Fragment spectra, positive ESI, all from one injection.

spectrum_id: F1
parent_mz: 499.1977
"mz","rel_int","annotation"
"184.0721","3",""
"185.0752","3",""
"186.0776","2",""
"250.9826","3",""
"393.1774","2",""
"418.3739","2",""
"439.1657","4",""
"457.1517","39","C19H32NaO7P2+ (C3H6 lost)"
"464.3806","2",""
"481.3362","2",""
"499.1978","100","C22H38NaO7P2+ (precursor)"
Result: Best ion formula, uncertain: C22H38NaO7P2+. Another ion of the same compound would help confirm this. RT = 1.7 min

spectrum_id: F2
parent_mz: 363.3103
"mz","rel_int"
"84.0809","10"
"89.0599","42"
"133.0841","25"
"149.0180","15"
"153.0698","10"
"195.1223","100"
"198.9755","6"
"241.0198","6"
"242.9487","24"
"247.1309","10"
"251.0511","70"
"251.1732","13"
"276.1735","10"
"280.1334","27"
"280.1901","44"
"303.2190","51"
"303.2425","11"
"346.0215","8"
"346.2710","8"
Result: By mass alone: 89.0599 C4H9O2+, 84.0809 C5H10N+. RT = 1.8 min

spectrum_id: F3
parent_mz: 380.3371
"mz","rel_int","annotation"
"89.0609","16",""
"133.0858","20",""
"151.0962","4","C6H15O4+"
"177.1118","6",""
"195.1228","100","C8H19O5+ (C12H27N lost)"
"320.1974","8",""
"363.3118","77","C20H43O5+ (NH3 lost)"
"380.3380","44","C20H46NO5+ (precursor)"
Result: Likely 3,6,9,12-Tetraoxatetracosan-1-ol, CCCCCCCCCCCCOCCOCCOCCOCCO or a close isomer (C20H42O5, [M+NH4]+). Likely class: Organooxygen compounds. RT = 1.8 min.
Candidates for C20H42O5 [M+NH4]+, with the chance of each: 3,6,9,12-Tetraoxatetracosan-1-ol, CCCCCCCCCCCCOCCOCCOCCOCCO: 0.79 | 2-[2-[2-[2-(3-methylundecoxy)ethoxy]ethoxy]ethoxy]ethanol, CCCCCCCCC(C)CCOCCOCCOCCOCCO: 0.04 | not listed: 0.17

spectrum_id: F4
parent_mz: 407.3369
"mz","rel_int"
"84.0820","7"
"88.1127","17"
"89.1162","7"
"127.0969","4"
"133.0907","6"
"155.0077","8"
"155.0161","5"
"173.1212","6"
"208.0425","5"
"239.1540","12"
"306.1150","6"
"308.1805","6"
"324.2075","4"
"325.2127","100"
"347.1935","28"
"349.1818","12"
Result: Ion formula C22H47O6+; adduct and structure open. A better scan would help confirm this. RT = 1.8 min

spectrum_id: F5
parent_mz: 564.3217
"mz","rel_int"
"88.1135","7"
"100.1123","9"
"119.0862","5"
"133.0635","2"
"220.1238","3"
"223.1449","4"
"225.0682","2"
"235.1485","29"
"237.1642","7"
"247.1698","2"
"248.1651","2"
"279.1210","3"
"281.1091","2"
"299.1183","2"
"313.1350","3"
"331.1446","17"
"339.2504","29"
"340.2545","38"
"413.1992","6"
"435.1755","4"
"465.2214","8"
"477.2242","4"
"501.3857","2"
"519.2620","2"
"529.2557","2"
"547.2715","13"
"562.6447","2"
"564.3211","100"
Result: By mass alone: 119.0862 C9H11+, 100.1123 C6H14N+. RT = 1.8 min

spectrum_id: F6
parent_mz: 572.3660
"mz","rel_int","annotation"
"104.1079","3","C5H14NO+"
"133.0879","1",""
"171.0955","1",""
"184.0728","12","C5H15NO4P+"
"258.1118","1",""
"295.2365","1",""
"371.2216","1",""
"372.2340","1",""
"373.2349","1","C16H38O7P+ (C14H17N lost)"
"457.1510","1",""
"467.2457","1",""
"512.3225","1",""
"513.2571","1",""
"537.4136","1",""
"554.3617","6","C30H53NO6P+ (H2O lost)"
"554.4199","1",""
"555.4182","1",""
"570.5545","1",""
"572.3702","100","C30H55NO7P+ (precursor)"
Result: C30H55NO7P+; most likely C30H54NO7P as [M+H]+. No structure assigned. RT = 1.8 min

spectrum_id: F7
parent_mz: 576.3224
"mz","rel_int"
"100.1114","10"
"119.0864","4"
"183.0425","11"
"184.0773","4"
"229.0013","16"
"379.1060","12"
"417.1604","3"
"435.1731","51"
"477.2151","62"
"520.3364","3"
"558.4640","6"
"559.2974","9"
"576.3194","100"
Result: Mass differences fit NH3 to 559.2974. By mass alone: 119.0864 C9H11+, 100.1114 C6H14N+. RT = 1.8 min

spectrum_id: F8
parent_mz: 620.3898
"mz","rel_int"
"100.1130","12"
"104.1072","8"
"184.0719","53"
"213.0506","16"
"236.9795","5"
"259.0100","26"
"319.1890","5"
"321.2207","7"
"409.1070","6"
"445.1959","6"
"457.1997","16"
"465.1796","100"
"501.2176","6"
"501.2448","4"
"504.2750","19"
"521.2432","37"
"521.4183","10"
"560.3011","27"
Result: Best ion formula, uncertain: C31H59NO9P+. A better scan would help confirm this. RT = 1.8 min

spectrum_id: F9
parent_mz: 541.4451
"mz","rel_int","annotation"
"59.0667","4",""
"100.1134","5",""
"143.1545","4",""
"163.1127","9","C11H15O+"
"184.0713","5",""
"207.1765","13",""
"219.1748","51","C15H23O+"
"263.2361","8","C18H31O+"
"281.2478","20","C18H33O2+"
"299.2587","5","C18H35O3+"
"317.2725","10",""
"319.2648","5",""
"363.2952","6",""
"393.1564","11",""
"469.4035","13","C32H53O2+ (H8O4 lost)"
"470.4112","10","C32H54O2+•"
"481.1733","7",""
"481.1978","5",""
"481.2752","5",""
"483.3699","12","C28H51O6+ (C4H10 lost)"
"487.4105","22",""
"488.4193","14",""
"496.3993","8",""
"505.4225","38","C32H57O4+ (2 H2O lost)"
"506.4300","31",""
"523.4374","100","C32H59O5+ (H2O lost)"
"524.3165","8",""
"524.3378","4",""
"524.4219","5",""
"524.4411","13",""
Result: Best ion formula, uncertain: C32H61O6+. A better scan would help confirm this. RT = 1.8 min

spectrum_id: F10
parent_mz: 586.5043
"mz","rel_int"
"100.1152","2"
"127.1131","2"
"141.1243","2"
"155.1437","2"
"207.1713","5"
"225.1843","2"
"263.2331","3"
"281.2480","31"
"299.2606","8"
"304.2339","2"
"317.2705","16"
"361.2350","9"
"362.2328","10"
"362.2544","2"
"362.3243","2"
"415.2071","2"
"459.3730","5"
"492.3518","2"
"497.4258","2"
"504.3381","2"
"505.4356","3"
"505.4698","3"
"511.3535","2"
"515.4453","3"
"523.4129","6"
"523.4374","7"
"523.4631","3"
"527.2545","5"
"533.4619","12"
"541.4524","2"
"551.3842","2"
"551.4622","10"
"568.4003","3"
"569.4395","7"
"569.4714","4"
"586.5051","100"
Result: Best ion formula, uncertain: C34H68NO6+. A better scan would help confirm this. RT = 1.8 min

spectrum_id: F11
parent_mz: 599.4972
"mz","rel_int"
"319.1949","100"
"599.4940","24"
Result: Best ion formula, uncertain: C34H67N2O6+. Another ion of the same compound would help confirm this. RT = 1.8 min

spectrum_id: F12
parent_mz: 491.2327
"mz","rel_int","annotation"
"117.0105","4",""
"165.0314","8","C5H10O4P+"
"183.0415","14",""
"229.0029","39","C5H11O6P2+"
"379.1067","9","C15H25O7P2+ (C8H16 lost)"
"435.1688","100","C19H33O7P2+ (C4H8 lost)"
"491.2321","18","C23H41O7P2+ (precursor)"
Result: Best ion formula, uncertain: C23H41O7P2+. Likely class: Benzene and substituted derivatives. RT = 1.9 min

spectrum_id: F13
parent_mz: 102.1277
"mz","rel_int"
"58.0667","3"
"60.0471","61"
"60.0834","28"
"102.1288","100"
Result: Best ion formula, uncertain: C6H16N+. RT = 1.9 min

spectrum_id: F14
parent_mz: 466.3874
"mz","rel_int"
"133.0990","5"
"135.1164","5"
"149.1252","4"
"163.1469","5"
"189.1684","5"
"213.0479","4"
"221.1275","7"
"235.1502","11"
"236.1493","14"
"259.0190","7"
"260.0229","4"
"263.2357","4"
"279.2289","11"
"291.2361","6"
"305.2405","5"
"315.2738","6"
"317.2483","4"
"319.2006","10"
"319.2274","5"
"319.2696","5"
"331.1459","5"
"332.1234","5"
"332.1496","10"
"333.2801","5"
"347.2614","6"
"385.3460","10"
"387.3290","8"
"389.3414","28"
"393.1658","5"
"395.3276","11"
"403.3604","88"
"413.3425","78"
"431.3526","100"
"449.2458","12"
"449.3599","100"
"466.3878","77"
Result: Best ion formula, uncertain: C28H52NO4+. A better scan would help confirm this. RT = 1.9 min

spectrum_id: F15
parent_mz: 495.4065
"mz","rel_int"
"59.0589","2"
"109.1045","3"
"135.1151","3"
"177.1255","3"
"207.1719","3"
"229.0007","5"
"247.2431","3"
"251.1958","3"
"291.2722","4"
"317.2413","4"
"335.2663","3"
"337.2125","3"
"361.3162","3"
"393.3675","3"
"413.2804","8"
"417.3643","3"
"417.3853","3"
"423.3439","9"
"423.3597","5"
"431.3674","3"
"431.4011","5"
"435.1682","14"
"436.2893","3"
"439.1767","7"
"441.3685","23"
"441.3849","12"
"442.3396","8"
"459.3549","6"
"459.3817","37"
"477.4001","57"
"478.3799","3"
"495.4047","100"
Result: Ion formula C30H55O5+; adduct and structure open. A better scan would help confirm this. RT = 1.9 min

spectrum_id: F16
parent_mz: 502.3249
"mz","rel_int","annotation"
"88.1135","4",""
"104.1087","4",""
"133.1032","2",""
"399.0916","1",""
"415.2085","1",""
"441.2418","2",""
"443.2541","34","C21H41NaO6P+ (C3H9N lost)"
"459.2513","5",""
"485.2772","2",""
"485.2990","2","C24H47NaO6P+ (NH3 lost)"
"502.3254","100","C24H50NNaO6P+ (precursor)"
Result: Probably LPC O-16:1, C24H50NO6P, as [M+Na]+. RT = 1.9 min

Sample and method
Sample origin: Homo sapiens
Method: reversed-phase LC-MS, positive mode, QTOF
Material: plasma
Treatment: rest
Clinical group: scleroderma with PAH
Project: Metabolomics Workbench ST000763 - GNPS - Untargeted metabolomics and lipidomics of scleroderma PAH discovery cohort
